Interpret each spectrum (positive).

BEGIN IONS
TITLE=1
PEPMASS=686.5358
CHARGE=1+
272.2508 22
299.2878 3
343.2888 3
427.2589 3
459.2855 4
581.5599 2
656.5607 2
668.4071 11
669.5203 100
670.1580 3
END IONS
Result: Tentative composition C35H76NO11+. A better scan would help confirm this. Observed at 21.3 min.

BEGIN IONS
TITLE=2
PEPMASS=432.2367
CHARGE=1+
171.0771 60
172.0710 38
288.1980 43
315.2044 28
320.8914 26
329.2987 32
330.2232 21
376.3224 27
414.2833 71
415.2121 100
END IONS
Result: Tentative composition C24H34NO6+. Much of the strong signal is not assigned to this ion. Observed at 22.7 min.

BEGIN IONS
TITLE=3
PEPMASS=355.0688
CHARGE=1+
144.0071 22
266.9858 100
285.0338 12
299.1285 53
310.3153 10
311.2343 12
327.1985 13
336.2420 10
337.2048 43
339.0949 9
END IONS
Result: Likely siloxane background ion. A better scan would help confirm this. Estimated probability 0.93. Observed at 17.4 min.

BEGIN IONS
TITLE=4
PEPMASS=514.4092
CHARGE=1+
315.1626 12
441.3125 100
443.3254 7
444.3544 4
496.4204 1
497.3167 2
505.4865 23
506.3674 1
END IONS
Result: The ion is C29H56NO6+. A better scan would help confirm this. Observed at 21.0 min.

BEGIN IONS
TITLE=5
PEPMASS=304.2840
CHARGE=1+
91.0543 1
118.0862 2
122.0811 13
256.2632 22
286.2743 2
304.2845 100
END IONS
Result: Tentatively N,N-bis(2-hydroxyethyl)tridecan-1-amine oxide, CCCCCCCCCCCCC[N+]([O-])(CCO)CCO or a related isomer (C17H37NO3, [M+H]+). Class: Organonitrogen compounds. Estimated probability 0.52. Observed at 22.3 min.
Assigned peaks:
91.0543 C7H7+
118.0862 C5H12NO2+
122.0811 C4H12NO3+
256.2632 C16H34NO+
286.2743 C17H36NO2+
304.2845 C17H38NO3+ precursor
Chance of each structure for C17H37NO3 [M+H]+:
39% N,N-bis(2-hydroxyethyl)tridecan-1-amine oxide, CCCCCCCCCCCCC[N+]([O-])(CCO)CCO
61% none of these

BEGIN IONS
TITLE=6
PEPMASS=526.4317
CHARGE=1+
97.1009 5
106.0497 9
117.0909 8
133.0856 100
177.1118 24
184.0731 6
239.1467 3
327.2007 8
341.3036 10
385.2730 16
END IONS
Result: Ion C27H60NO8+, likely [M+NH4]+ of C27H56O8; structure open. A better scan would help confirm this. Estimated probability 0.80. Observed at 18.8 min.
Assigned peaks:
97.1009 C7H13+
117.0909 C6H13O2+
327.2007 C14H31O8+
Chance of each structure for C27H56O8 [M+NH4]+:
17% CCCCCCCCCCCCCOCCOCCOCCOCCOCCOCCOCCO
10% CC(C)CCCCCCCCCCOCCOCCOCCOCCOCCOCCOCCO
73% none of these

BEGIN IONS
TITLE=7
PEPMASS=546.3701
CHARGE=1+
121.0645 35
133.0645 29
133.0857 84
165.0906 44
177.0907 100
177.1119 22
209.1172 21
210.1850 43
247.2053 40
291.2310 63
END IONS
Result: No confident formula. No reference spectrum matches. Observed at 22.6 min.

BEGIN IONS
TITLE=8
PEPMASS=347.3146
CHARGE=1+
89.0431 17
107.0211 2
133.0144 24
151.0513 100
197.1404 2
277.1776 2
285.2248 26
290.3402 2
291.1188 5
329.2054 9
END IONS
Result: Tentative composition C20H43O4+. A better scan would help confirm this. Much of the strong signal is not assigned to this ion. Observed at 22.2 min.

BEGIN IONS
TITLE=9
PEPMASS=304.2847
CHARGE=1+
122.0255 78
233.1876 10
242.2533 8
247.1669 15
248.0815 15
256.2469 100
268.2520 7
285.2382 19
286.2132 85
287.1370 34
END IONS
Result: Tentative composition C17H38NO3+. A better scan would help confirm this. Much of the strong signal is not assigned to this ion. Observed at 17.3 min.

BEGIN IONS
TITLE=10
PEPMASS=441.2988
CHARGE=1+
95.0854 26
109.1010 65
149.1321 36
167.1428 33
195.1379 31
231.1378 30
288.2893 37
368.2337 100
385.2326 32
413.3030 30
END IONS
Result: Neutral losses: CO to 413.3030. Low-mass fragments fit 149.1321 C11H17+, 109.1010 C8H13+, 95.0854 C7H11+. No confident formula. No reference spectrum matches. Observed at 21.6 min.

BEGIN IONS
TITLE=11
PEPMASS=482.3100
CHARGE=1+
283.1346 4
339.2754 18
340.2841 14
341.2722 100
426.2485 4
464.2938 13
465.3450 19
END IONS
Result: Candidate ion formulas, none certain: C26H44NO7+ 0.37. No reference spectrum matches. Observed at 18.3 min.

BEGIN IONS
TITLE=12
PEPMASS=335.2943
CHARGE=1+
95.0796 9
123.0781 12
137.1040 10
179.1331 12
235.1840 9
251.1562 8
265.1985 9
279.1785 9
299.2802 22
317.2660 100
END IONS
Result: The ion is C22H39O2+. A better scan would help confirm this. Much of the strong signal is not assigned to this ion. Observed at 18.7 min.

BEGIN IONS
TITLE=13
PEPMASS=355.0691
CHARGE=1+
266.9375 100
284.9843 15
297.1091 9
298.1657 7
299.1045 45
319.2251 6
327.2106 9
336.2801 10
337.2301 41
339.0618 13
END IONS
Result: Likely siloxane background ion. A better scan would help confirm this. Estimated probability 0.93. Observed at 22.9 min.

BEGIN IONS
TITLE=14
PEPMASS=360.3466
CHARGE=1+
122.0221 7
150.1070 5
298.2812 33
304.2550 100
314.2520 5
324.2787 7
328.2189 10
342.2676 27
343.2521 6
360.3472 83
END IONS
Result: Tentative composition C21H46NO3+. A better scan would help confirm this. Much of the strong signal is not assigned to this ion. Observed at 18.7 min.

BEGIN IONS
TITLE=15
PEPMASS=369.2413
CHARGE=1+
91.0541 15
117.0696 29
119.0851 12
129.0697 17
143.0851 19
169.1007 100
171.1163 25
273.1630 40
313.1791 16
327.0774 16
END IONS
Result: Neutral losses: C4H8 to 313.1791. Candidate ion formulas, none certain: C24H33O3+ 0.78. If C24H33O3+: peaks explained: 313.1791 C20H25O3+, 273.1630 C21H21+, 171.1163 C13H15+, 169.1007 C13H13+, 143.0851 C11H11+, 129.0697 C10H9+, 119.0851 C9H11+, 117.0696 C9H9+, 91.0541 C7H7+. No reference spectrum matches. Observed at 20.7 min.

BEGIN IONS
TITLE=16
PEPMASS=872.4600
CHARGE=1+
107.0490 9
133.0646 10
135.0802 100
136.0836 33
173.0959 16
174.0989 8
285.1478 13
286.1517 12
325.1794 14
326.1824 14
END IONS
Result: Tentative composition C54H64NO9+. The selected precursor is its M+2 isotope peak. Estimated probability 0.61. Observed at 17.7 min.

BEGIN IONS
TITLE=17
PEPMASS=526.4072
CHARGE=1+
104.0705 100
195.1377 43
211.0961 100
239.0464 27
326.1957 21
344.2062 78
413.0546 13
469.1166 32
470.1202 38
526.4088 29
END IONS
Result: Low-mass fragments fit 104.0705 C4H10NO2+. Candidate ion formulas, none certain: C30H56NO6+ 0.10. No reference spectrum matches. Observed at 19.8 min.

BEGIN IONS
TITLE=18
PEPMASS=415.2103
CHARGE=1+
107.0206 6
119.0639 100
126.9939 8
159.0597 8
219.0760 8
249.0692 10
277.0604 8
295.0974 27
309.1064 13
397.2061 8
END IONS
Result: The ion is C24H31O6+. A better scan would help confirm this. Much of the strong signal is not assigned to this ion. Observed at 19.5 min.

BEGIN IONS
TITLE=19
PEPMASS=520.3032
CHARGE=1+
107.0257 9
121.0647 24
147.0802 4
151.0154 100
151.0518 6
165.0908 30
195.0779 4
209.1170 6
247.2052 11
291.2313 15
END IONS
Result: Candidate ion formulas, none certain: C25H47NO8P+ 0.26. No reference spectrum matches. Observed at 18.5 min.

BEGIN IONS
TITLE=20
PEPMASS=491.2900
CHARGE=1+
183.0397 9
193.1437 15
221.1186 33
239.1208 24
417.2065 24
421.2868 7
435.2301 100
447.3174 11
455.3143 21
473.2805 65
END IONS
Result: Neutral losses: H2O to 473.2805, HCl to 455.3143, C4H8 to 435.2301. Candidate ion formulas, none certain: C27H43N2O4S+ 0.22. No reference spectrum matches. Observed at 19.3 min.

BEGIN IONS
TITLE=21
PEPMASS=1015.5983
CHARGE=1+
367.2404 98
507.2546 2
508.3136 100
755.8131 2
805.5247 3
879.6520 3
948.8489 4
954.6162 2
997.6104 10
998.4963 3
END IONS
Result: A weak lead: PE 19:1, C24H46NO8P, [2M+H]+. This ion alone may not settle the call. Estimated probability 0.67. Observed at 18.9 min.

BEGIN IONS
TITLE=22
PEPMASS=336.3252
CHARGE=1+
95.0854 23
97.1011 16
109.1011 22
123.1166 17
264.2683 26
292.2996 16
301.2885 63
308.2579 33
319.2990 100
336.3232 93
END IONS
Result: Neutral losses: NH3 to 319.2990, H2O + NH3 to 301.2885. Low-mass fragments fit 123.1166 C9H15+, 109.1011 C8H13+, 97.1011 C7H13+, 95.0854 C7H11+. No confident formula. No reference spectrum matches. Observed at 21.6 min.

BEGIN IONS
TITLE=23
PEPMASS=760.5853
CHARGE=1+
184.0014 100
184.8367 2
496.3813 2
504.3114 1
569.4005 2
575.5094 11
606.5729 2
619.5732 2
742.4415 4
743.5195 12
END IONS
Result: Probably PC 34:1, C42H82NO8P, as [M+H]+. Estimated probability 0.70. Observed at 19.4 min.
Assigned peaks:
184.0014 C3H7NO6P+

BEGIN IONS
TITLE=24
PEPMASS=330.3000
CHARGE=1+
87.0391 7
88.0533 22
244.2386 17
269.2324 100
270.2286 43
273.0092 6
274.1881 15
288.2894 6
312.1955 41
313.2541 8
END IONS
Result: Tentative composition C19H40NO3+. Observed at 21.4 min.

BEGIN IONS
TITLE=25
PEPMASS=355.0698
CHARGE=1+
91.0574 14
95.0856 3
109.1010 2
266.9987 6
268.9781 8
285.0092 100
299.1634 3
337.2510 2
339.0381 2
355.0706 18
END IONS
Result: Likely siloxane background ion. Estimated probability 0.95. Observed at 21.8 min.

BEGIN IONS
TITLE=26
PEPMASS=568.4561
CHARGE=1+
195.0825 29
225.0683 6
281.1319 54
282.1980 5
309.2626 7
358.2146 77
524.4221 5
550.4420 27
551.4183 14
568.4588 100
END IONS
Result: Tentative composition C33H62NO6+. A better scan would help confirm this. Observed at 22.2 min.

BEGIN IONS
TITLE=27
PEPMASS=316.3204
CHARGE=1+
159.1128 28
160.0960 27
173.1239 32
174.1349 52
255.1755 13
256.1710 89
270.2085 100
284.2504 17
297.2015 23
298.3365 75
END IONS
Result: Tentative composition C19H42NO2+. Observed at 22.8 min.

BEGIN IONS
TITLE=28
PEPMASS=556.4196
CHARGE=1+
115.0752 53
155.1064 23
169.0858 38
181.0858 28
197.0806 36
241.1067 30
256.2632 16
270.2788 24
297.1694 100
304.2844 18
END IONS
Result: Tentative composition C31H58NO7+. Estimated probability 0.64. Observed at 22.7 min.
Assigned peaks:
115.0752 C6H11O2+
155.1064 C9H15O2+
169.0858 C9H13O3+
181.0858 C10H13O3+
197.0806 C10H13O4+
241.1067 C12H17O5+
256.2632 C16H34NO+
270.2788 C17H36NO+
297.1694 C16H25O5+
304.2844 C17H38NO3+

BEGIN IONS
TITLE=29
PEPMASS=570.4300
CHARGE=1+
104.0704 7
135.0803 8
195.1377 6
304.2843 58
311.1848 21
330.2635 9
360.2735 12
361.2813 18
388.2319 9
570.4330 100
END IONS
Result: Low-mass fragments fit 104.0704 C4H10NO2+. No confident formula. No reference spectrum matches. Observed at 22.4 min.

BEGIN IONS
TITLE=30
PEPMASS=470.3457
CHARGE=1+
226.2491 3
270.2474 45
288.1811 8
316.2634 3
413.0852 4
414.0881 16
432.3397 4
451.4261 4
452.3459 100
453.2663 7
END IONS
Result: Tentative composition C26H48NO6+. Much of the strong signal is not assigned to this ion. Observed at 19.8 min.

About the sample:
Sample origin: Homo sapiens
Mass spectrometer: LTQ Orbitrap Velos
Preparation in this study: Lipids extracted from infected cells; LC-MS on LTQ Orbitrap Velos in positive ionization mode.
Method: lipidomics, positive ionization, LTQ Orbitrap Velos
Strain: 2B4
Material: cells
Time: 60 h post-infection
Treatment: icSARS-CoV delta ORF6 mutant infection
Dose: MOI 5
Data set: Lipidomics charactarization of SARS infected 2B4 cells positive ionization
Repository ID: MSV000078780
